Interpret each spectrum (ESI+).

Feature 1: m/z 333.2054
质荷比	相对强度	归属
99.0426	6
121.1034	6
161.0575	8
165.0504	10
175.0771	9
189.0562	5	C11H9O3+
201.0868	6
202.1044	8
313.1852	14
315.1953	100	C20H27O3+ loss of H2O
316.2023	22	C20H28O3+•
Ion formula probably C20H29O4+. Retention 5.2 min.

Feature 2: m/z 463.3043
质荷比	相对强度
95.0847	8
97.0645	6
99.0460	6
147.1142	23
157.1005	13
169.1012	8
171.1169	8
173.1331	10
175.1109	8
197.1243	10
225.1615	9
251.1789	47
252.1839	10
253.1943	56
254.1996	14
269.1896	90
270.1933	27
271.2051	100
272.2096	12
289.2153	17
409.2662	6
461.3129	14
By mass alone: 173.1331 C13H17+, 171.1169 C13H15+, 169.1012 C13H13+. Retention 5.5 min.

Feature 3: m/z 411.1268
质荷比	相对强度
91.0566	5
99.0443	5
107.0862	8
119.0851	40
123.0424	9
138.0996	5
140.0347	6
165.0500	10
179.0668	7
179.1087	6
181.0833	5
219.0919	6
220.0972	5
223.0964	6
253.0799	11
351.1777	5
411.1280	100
By mass alone: 140.0347 C6H6NO3+, 119.0851 C9H11+, 107.0862 C8H11+. Retention 6.0 min.

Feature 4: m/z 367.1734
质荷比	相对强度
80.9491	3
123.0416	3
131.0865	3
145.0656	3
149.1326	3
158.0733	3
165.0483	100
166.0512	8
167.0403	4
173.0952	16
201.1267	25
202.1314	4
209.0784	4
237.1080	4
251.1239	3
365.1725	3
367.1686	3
Ion formula probably C17H28NaO7+. This spectrum alone may not be enough to confirm it. Some main peaks are unassigned, so the spectrum may be mixed. Retention 6.1 min.

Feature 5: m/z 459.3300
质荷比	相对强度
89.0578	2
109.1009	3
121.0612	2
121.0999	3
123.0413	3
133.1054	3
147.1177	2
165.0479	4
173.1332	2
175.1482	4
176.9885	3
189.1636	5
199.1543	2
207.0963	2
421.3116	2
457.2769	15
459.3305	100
By mass alone: 173.1332 C13H17+, 147.1177 C11H15+, 109.1009 C8H13+. Retention 6.6 min.

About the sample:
Species: Rhinoceros unicornis
Acquired on: maXis
Preparation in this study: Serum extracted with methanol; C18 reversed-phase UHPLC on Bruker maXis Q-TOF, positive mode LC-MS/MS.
This injection: extract: methanol; material: serum; treatment: digested
Project: SD Zoo - Rhino serum - 2020
MassIVE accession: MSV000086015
